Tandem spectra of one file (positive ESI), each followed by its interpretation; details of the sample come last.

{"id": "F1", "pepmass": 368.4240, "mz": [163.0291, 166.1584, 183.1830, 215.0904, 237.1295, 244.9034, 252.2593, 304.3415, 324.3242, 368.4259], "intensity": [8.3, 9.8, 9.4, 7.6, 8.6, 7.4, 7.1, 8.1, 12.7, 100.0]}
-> Best ion formula, uncertain: C25H54N+. A better scan would help confirm this. RT 577 s.

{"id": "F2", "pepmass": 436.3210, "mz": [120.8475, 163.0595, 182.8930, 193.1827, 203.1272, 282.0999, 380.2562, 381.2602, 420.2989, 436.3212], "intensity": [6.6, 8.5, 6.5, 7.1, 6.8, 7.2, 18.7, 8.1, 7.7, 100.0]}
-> Mass differences fit C4H8 to 380.2562. Formula: undetermined. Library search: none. RT 619 s.

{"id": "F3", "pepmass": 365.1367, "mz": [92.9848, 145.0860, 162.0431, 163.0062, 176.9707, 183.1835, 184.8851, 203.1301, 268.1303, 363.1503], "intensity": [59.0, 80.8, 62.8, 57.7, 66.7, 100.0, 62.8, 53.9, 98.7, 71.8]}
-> Best ion formula, uncertain: C20H22NaO5+. A better scan would help confirm this. Much of the strong signal is not assigned to this ion. RT 722 s.

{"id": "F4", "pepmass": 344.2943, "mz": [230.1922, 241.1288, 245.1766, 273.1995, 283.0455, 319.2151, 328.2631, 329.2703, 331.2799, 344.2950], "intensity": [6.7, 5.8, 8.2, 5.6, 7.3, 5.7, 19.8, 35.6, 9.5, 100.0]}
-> Best ion formula, uncertain: C23H38NO+. A better scan would help confirm this. RT 617 s.

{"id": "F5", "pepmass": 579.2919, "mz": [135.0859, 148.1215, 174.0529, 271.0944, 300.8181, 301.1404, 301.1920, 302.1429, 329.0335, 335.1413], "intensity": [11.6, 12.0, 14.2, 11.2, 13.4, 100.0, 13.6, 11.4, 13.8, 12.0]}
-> Best ion formula, uncertain: C32H44NaO8+. RT 444 s.

{"id": "F6", "pepmass": 539.3262, "mz": [282.2779, 284.2922, 371.1632, 441.2156, 442.2191, 497.2790, 498.2816, 499.2841, 500.2715, 539.3245], "intensity": [18.4, 5.3, 5.6, 38.5, 12.8, 100.0, 32.9, 8.5, 8.2, 15.7], "assignment": ["", "", "", "C24H35NaO4P+ (C7H14 lost)", "", "C28H43NaO4P+ (C3H6 lost)", "", "", "", "C31H49NaO4P+ (precursor)"]}
-> Ion C31H49NaO4P+, likely [M+Na]+ of C31H49O4P; structure open. This ion alone may not settle the call. RT 624 s.

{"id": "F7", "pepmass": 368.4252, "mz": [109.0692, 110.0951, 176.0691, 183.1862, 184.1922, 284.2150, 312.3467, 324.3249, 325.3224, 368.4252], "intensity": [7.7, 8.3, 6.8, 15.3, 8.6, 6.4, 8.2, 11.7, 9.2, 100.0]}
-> Best ion formula, uncertain: C25H54N+. RT 673 s.

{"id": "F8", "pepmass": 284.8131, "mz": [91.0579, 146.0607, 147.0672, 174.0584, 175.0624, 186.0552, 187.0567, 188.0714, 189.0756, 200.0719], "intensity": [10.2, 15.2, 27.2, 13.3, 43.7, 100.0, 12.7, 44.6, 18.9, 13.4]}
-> Formula: undetermined. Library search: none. RT 599 s.

{"id": "F9", "pepmass": 475.2968, "mz": [91.0551, 251.0458, 251.0977, 252.0477, 253.0517, 307.1087, 308.1107, 309.1114, 363.1709, 364.1691], "intensity": [6.0, 100.0, 4.0, 24.5, 4.8, 82.7, 11.0, 5.9, 46.3, 13.7], "assignment": ["C7H7+", "C12H12O4P+", "", "", "", "C16H20O4P+", "", "", "C20H28O4P+", ""]}
-> [M+H]+ of C28H43O4P; best candidate, uncertain: bis(2,4-ditert-butylphenyl) hydrogen phosphate, CC(C)(C)c1ccc(OP(=O)(O)Oc2ccc(C(C)(C)C)cc2C(C)(C)C)c(C(C)(C)C)c1. RT 504 s.
Structure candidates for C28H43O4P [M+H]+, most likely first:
bis(2,4-ditert-butylphenyl) hydrogen phosphate, CC(C)(C)c1ccc(OP(=O)(O)Oc2ccc(C(C)(C)C)cc2C(C)(C)C)c(C(C)(C)C)c1, p=68%
something else, p=32%

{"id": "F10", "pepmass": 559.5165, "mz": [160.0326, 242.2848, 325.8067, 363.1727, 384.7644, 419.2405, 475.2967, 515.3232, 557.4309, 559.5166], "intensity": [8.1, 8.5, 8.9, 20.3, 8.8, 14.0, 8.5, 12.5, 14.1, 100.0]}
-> Best ion formula, uncertain: C34H68N2NaO2+. This ion alone may not settle the call. RT 629 s.

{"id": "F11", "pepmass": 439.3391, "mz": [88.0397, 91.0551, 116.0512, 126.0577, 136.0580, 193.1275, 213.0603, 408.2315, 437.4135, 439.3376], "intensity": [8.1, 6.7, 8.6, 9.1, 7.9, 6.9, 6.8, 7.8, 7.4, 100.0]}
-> Best ion formula, uncertain: C24H48NaO5+. This ion alone may not settle the call. RT 582 s.

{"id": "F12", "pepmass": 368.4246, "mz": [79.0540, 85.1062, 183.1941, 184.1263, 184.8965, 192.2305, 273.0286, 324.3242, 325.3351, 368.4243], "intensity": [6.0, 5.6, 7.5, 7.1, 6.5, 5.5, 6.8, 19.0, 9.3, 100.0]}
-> Best ion formula, uncertain: C25H54N+. A better scan would help confirm this. RT 768 s.

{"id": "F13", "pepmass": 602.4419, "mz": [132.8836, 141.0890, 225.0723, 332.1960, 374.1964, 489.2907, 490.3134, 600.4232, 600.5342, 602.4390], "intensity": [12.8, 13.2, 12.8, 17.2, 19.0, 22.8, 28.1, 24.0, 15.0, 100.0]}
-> Best ion formula, uncertain: C34H61NNaO6+. A better scan would help confirm this. RT 621 s.

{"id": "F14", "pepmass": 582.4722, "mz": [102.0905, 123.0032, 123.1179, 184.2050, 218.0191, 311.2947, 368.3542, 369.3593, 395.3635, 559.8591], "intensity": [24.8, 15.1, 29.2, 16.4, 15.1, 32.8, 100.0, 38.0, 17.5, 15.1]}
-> Best ion formula, uncertain: C34H64NO6+. RT 543 s.

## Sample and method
Species named by the depositors: Homo sapiens
MS platform: maXis
Preparation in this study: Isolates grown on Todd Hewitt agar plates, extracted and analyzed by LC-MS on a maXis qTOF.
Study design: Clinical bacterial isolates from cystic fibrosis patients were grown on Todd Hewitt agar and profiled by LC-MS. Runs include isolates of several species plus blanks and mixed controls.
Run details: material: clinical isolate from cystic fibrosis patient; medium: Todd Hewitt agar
Title: CF Strains Todd Hewitt Agar
Keywords: Cystic fibrosis, bacterial isolates
